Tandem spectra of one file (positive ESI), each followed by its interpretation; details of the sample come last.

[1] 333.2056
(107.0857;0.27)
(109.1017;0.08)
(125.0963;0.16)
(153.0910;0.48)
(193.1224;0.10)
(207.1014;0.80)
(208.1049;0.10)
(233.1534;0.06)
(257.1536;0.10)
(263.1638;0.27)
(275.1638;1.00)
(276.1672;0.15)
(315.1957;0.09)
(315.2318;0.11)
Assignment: [M+H]+ of C20H28O4; a weak lead is Cannabichromanon, CCCCCc1cc(O)c2c(c1)OC(C)(C)C(CCC(C)=O)C2=O or something close to it. Class: Benzopyrans. Retention 1383 s.
Chance of each structure for C20H28O4 [M+H]+: 47% Cannabichromanon, CCCCCc1cc(O)c2c(c1)OC(C)(C)C(CCC(C)=O)C2=O; 53% other
Fragment ions: 315.1957 = C20H27O3+; 275.1638 = C17H23O3+; 263.1638 = C16H23O3+; 257.1536 = C17H21O2+; 233.1534 = C15H21O2+; 207.1014 = C12H15O3+; 193.1224 = C12H17O2+; 153.0910 = C9H13O2+; 125.0963 = C8H13O+; 109.1017 = C8H13+; 107.0857 = C8H11+

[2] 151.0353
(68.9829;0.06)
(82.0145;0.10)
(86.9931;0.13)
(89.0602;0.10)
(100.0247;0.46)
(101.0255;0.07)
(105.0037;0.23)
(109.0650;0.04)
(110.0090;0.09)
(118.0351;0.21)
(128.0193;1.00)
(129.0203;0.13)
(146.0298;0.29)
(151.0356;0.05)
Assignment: Likely magnesium adduct ion: MgC5H7N2O2+. Retention 1387 s.

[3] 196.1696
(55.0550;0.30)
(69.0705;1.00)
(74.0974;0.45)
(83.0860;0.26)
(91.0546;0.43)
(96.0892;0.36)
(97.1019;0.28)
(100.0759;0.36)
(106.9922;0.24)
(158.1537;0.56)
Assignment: Composition C12H22NO+; not identified further. A better scan would help confirm this. Retention 1389 s.
Chance of each structure for C12H21NO [M+H]+: 7% N-prop-2-ynylnonanamide, C#CCNC(=O)CCCCCCCC; 4% C=CCCCCCCC(=O)NC1CC1 (in silico); 3% undecanoyl cyanide, CCCCCCCCCCC(=O)C#N; 86% other
Fragment ions: 158.1537 = C9H20NO+; 100.0759 = C5H10NO+; 97.1019 = C7H13+; 91.0546 = C7H7+; 83.0860 = C6H11+; 74.0974 = C4H12N+; 69.0705 = C5H9+; 55.0550 = C4H7+

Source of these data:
Study organism: Water
Sample: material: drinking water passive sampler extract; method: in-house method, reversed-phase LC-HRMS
